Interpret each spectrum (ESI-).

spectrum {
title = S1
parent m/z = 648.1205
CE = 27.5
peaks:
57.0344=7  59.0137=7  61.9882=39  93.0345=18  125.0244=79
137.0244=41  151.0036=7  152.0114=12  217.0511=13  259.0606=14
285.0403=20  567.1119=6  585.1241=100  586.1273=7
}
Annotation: Small ions: 125.0244 C6H5O3-, 93.0345 C6H5O-, 59.0137 C2H3O2-, 57.0344 C3H5O-. Commonly read as 93.0345 (phenolate), though other structures fit.

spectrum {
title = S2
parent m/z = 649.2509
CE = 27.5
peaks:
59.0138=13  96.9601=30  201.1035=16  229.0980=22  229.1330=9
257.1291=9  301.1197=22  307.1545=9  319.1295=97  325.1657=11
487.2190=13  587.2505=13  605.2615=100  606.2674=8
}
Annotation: Precursor loses CO2 to 605.2615. Small ions: 59.0138 C2H3O2-.

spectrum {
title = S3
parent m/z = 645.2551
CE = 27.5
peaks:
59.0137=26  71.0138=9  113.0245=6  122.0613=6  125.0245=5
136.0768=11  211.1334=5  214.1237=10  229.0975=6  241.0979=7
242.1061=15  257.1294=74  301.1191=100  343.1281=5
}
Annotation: C34H37N4O9-; most likely C34H38N4O9 as [M-H]-. No structure assigned. Estimated probability 0.84.
Annotated peaks: 59.0137 C2H3O2-; 71.0138 C3H3O2-; 113.0245 C5H5O3-; 122.0613 C7H8NO-; 125.0245 C6H5O3-; 136.0768 C8H10NO-; 211.1334 C12H19O3-; 214.1237 C14H16NO-; 229.0975 C13H13N2O2-; 241.0979 C14H13N2O2-; 242.1061 C14H14N2O2-•; 257.1294 C15H17N2O2-; 301.1191 C16H17N2O4-

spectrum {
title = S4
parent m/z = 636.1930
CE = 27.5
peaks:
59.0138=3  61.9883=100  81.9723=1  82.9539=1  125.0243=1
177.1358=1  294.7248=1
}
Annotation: Tentative formulas, best first: C29H34NO15- (75% of fragment height).

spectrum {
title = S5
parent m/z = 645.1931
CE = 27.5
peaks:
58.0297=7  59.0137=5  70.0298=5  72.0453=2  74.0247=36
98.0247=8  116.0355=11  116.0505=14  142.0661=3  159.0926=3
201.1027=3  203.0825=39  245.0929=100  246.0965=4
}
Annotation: Small ions: 116.0505 C8H6N-, 116.0355 C4H6NO3-, 98.0247 C4H4NO2-, 74.0247 C2H4NO2-, 70.0298 C3H4NO-, 59.0137 C2H3O2-, 58.0297 C2H4NO-. Commonly read as 74.0247 (glycinate), though other structures fit. Tentative formulas, best first: C30H33N2O14- (93% of fragment height).

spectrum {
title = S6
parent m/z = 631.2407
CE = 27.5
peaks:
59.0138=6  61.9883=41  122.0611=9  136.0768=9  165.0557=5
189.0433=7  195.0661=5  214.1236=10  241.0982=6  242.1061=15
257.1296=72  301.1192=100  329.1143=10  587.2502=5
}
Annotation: Small ions: 136.0768 C8H10NO-, 122.0611 C7H8NO-, 59.0138 C2H3O2-. Tentative formulas, best first: C33H35N4O9- (97% of fragment height).

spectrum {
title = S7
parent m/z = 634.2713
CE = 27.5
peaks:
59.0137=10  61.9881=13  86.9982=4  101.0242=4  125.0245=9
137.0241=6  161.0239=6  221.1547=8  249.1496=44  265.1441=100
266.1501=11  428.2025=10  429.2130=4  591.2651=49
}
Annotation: Precursor loses HNCO to 591.2651. Small ions: 137.0241 C7H5O3-, 125.0245 C6H5O3-, 59.0137 C2H3O2-.

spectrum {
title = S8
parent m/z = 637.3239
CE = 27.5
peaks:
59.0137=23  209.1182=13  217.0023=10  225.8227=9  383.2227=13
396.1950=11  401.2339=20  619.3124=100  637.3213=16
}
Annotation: Ion formula probably C33H49O12-. Estimated probability 0.73.
Annotated peaks: 59.0137 C2H3O2-; 209.1182 C12H17O3-; 383.2227 C24H31O4-; 396.1950 C24H28O5-•; 401.2339 C24H33O5-; 619.3124 C33H47O11- (H2O lost); 637.3213 C33H49O12- (precursor)

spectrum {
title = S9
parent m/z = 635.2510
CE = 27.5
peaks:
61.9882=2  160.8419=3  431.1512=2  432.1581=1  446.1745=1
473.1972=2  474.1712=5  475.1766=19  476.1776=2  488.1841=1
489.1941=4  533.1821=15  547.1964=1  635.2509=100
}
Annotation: Ion formula probably C36H35N4O7-. Estimated probability 0.51.
Annotated peaks: 474.1712 C31H24NO4-; 489.1941 C30H25N4O3-; 533.1821 C31H25N4O5-; 635.2509 C36H35N4O7- (precursor)

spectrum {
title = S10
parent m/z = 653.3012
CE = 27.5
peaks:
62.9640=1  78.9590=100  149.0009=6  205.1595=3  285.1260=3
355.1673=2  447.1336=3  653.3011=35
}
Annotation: Ion formula probably C33H51O9P2-. Estimated probability 0.64.
Annotated peaks: 78.9590 O3P-; 149.0009 C4H6O4P-; 653.3011 C33H51O9P2- (precursor)

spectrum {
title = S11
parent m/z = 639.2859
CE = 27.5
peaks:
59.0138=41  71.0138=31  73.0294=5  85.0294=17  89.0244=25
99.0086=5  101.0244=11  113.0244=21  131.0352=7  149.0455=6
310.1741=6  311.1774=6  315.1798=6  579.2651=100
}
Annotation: C28H47O16-; most likely C26H44O14 as [M+CH3COO]-. No structure assigned. Estimated probability 0.85.
Annotated peaks: 59.0138 C2H3O2-; 71.0138 C3H3O2-; 73.0294 C3H5O2-; 85.0294 C4H5O2-; 89.0244 C3H5O3-; 99.0086 C4H3O3-; 101.0244 C4H5O3-; 113.0244 C5H5O3-; 131.0352 C5H7O4-; 149.0455 C5H9O5-; 579.2651 C26H43O14- (C2H4O2 lost)

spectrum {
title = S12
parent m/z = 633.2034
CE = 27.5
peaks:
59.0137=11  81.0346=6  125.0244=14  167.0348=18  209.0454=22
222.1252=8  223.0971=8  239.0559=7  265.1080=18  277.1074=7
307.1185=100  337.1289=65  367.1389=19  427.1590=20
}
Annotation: Ion formula probably C27H37O17-. Estimated probability 0.63.
Annotated peaks: 59.0137 C2H3O2-; 81.0346 C5H5O-; 125.0244 C6H5O3-; 167.0348 C8H7O4-; 209.0454 C10H9O5-; 223.0971 C12H15O4-; 239.0559 C11H11O6-; 265.1080 C14H17O5-; 277.1074 C15H17O5-; 307.1185 C16H19O6-; 337.1289 C17H21O7-; 367.1389 C18H23O8-

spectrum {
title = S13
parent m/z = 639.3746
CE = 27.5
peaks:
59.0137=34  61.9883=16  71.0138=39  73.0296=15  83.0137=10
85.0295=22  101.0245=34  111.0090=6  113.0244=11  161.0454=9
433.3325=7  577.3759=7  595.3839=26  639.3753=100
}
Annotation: Ion formula probably C34H55O11-. Estimated probability 0.81.
Annotated peaks: 59.0137 C2H3O2-; 71.0138 C3H3O2-; 73.0296 C3H5O2-; 83.0137 C4H3O2-; 85.0295 C4H5O2-; 101.0245 C4H5O3-; 111.0090 C5H3O3-; 113.0244 C5H5O3-; 161.0454 C6H9O5-; 433.3325 C27H45O4-; 577.3759 C33H53O8- (CH2O3 lost); 595.3839 C33H55O9- (CO2 lost); 639.3753 C34H55O11- (precursor)

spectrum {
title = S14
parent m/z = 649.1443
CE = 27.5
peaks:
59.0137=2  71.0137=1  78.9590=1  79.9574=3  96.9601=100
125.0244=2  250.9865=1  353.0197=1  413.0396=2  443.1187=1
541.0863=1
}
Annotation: Tentative formulas, best first: C26H33O17S- (95% of fragment height).

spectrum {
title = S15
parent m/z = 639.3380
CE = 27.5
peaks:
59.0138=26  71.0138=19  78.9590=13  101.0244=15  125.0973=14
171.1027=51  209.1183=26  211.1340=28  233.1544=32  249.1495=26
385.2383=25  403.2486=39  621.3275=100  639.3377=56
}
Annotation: Ion formula probably C33H51O12-. Estimated probability 0.63.
Annotated peaks: 59.0138 C2H3O2-; 71.0138 C3H3O2-; 101.0244 C4H5O3-; 125.0973 C8H13O-; 171.1027 C9H15O3-; 209.1183 C12H17O3-; 211.1340 C12H19O3-; 233.1544 C15H21O2-; 249.1495 C15H21O3-; 385.2383 C24H33O4-; 403.2486 C24H35O5-; 621.3275 C33H49O11- (H2O lost); 639.3377 C33H51O12- (precursor)

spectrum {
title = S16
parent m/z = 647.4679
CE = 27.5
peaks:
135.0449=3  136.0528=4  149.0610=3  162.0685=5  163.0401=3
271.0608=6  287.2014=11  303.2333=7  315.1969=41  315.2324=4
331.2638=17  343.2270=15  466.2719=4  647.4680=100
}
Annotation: Tentative formulas, best first: C42H63O5- (90% of fragment height); C35H68O8P- (93% of fragment height). Top candidate: [M-H]- of C42H64O5. Under C42H63O5-: main product ions: 343.2270 C22H31O3-, 331.2638 C22H35O2-, 315.2324 C21H31O2-, 315.1969 C20H27O3-, 303.2333 C20H31O2-, 287.2014 C19H27O2-, 271.0608 C15H11O5-, 163.0401 C9H7O3-, 149.0610 C9H9O2-, 135.0449 C8H7O2-.

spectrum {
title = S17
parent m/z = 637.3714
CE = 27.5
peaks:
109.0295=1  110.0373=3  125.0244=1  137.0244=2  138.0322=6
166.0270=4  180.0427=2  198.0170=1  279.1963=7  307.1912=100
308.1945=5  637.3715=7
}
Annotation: Tentative formulas, best first: C33H53N2O10- (100% of fragment height).

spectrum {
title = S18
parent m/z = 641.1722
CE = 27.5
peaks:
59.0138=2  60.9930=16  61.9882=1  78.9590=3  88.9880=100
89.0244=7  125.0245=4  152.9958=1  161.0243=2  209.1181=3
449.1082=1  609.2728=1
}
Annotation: Ion formula probably C28H33O17-. Estimated probability 0.57.
Annotated peaks: 60.9930 CHO3-; 88.9880 C2HO4-; 89.0244 C3H5O3-; 125.0245 C6H5O3-

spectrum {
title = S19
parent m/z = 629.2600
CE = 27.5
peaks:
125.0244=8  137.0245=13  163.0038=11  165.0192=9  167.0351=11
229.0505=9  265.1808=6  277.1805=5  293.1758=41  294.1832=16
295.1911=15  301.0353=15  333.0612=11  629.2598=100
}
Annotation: Ion formula probably C33H41O12-. Estimated probability 0.81.
Annotated peaks: 125.0244 C6H5O3-; 137.0245 C7H5O3-; 165.0192 C8H5O4-; 167.0351 C8H7O4-; 229.0505 C13H9O4-; 265.1808 C16H25O3-; 277.1805 C17H25O3-; 293.1758 C17H25O4-; 294.1832 C17H26O4-•; 295.1911 C17H27O4-; 301.0353 C15H9O7-; 333.0612 C16H13O8-; 629.2598 C33H41O12- (precursor)

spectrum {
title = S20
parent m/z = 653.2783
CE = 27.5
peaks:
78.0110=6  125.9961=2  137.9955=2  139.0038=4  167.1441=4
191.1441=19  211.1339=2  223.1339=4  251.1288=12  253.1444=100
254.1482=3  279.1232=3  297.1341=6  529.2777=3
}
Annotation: Tentative formulas, best first: C27H45N2O16- (100% of fragment height).

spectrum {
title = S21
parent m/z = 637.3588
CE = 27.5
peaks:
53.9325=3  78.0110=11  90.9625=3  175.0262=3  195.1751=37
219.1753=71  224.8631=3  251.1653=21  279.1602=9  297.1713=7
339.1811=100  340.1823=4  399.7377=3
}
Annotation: Ion formula probably C34H53O11-. Estimated probability 0.64.
Annotated peaks: 195.1751 C13H23O-; 219.1753 C15H23O-; 251.1653 C15H23O3-; 279.1602 C16H23O4-; 297.1713 C16H25O5-; 339.1811 C18H27O6-

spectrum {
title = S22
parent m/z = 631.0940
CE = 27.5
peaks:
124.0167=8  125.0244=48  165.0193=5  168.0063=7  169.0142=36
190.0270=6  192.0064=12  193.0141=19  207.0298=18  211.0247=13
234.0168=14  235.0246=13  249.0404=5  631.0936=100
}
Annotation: [M-H]- of C28H24O17; a weak lead is COc1c(O)cc2c(c1O)C1OC(COC(=O)c3cc(O)c(O)c(O)c3)C(O)C(OC(=O)c3cc(O)c(O)c(O)c3)C1OC2=O or something close to it. Estimated probability 0.52.
Annotated peaks: 124.0167 C6H4O3-•; 125.0244 C6H5O3-; 165.0193 C8H5O4-; 168.0063 C7H4O5-•; 169.0142 C7H5O5-; 190.0270 C10H6O4-•; 193.0141 C9H5O5-; 207.0298 C10H7O5-; 211.0247 C9H7O6-; 234.0168 C11H6O6-•; 235.0246 C11H7O6-; 249.0404 C12H9O6-; 631.0936 C28H23O17- (precursor)

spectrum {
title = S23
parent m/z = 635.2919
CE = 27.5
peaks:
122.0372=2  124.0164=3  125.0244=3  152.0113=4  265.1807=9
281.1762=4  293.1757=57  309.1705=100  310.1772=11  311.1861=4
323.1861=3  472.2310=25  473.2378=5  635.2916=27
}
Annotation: Ion formula probably C29H47O15-. Estimated probability 0.64.
Annotated peaks: 265.1807 C16H25O3-; 293.1757 C17H25O4-; 309.1705 C17H25O5-; 472.2310 C23H36O10-•; 635.2916 C29H47O15- (precursor)

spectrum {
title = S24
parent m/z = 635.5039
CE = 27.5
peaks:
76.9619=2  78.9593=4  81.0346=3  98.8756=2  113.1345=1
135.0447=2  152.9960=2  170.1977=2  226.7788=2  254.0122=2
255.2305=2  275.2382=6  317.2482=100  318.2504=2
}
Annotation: Ion formula probably C42H67O4-. Estimated probability 0.64.
Annotated peaks: 275.2382 C19H31O-; 317.2482 C21H33O2-

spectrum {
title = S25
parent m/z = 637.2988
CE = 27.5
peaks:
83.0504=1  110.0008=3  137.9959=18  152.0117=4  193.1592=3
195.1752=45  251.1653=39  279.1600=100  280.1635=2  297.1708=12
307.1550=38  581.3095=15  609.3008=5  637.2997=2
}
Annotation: Tentative formulas, best first: C31H45N2O12- (88% of fragment height).

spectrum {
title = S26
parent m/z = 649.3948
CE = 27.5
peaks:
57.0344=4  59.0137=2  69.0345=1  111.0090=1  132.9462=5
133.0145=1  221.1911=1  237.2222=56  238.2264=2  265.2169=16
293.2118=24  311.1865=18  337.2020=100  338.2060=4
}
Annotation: Ion formula probably C36H57O10-. Estimated probability 0.81.
Annotated peaks: 237.2222 C16H29O-; 265.2169 C17H29O2-; 293.2118 C18H29O3-; 311.1865 C17H27O5-; 337.2020 C19H29O5-

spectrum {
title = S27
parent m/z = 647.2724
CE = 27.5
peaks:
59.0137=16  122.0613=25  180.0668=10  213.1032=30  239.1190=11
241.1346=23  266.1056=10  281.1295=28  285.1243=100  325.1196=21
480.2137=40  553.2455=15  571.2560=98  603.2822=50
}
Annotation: Ion formula probably C34H39N4O9-. Estimated probability 0.60.
Annotated peaks: 59.0137 C2H3O2-; 122.0613 C7H8NO-; 180.0668 C9H10NO3-; 213.1032 C13H13N2O-; 239.1190 C15H15N2O-; 241.1346 C15H17N2O-; 266.1056 C16H14N2O2-•; 281.1295 C17H17N2O2-; 285.1243 C16H17N2O3-; 325.1196 C18H17N2O4-; 480.2137 C26H30N3O6-; 571.2560 C32H35N4O6- (C2H4O3 lost); 603.2822 C33H39N4O7- (CO2 lost)

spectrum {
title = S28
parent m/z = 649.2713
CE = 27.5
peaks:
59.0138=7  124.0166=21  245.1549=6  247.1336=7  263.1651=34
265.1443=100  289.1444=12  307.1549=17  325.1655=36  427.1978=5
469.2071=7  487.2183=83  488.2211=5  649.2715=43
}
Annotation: Ion formula probably C29H45O16-. Estimated probability 0.58.
Annotated peaks: 59.0138 C2H3O2-; 124.0166 C6H4O3-•; 245.1549 C16H21O2-; 247.1336 C15H19O3-; 263.1651 C16H23O3-; 265.1443 C15H21O4-; 289.1444 C17H21O4-; 307.1549 C17H23O5-; 325.1655 C17H25O6-; 427.1978 C21H31O9-; 469.2071 C23H33O10-; 487.2183 C23H35O11-; 649.2715 C29H45O16- (precursor)

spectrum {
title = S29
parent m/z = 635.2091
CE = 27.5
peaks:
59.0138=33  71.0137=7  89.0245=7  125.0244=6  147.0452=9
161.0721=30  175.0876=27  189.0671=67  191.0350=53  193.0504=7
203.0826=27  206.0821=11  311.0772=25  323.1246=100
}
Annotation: Tentative formulas, best first: C29H35N2O14- (100% of fragment height). Top candidate: [M-H]- of C29H36N2O14. Under C29H35N2O14-: fragment formulas: 323.1246 C15H19N2O6-, 311.0772 C14H15O8-, 206.0821 C11H12NO3-, 203.0826 C11H11N2O2-, 193.0504 C10H9O4-, 191.0350 C10H7O4-, 189.0671 C10H9N2O2-, 175.0876 C10H11N2O-, 161.0721 C9H9N2O-, 147.0452 C9H7O2-, 125.0244 C6H5O3-, 89.0245 C3H5O3-, 71.0137 C3H3O2-, 59.0138 C2H3O2-.

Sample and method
Organism listed for the study: Ardisia japonica
MS platform: Q Exactive
Title: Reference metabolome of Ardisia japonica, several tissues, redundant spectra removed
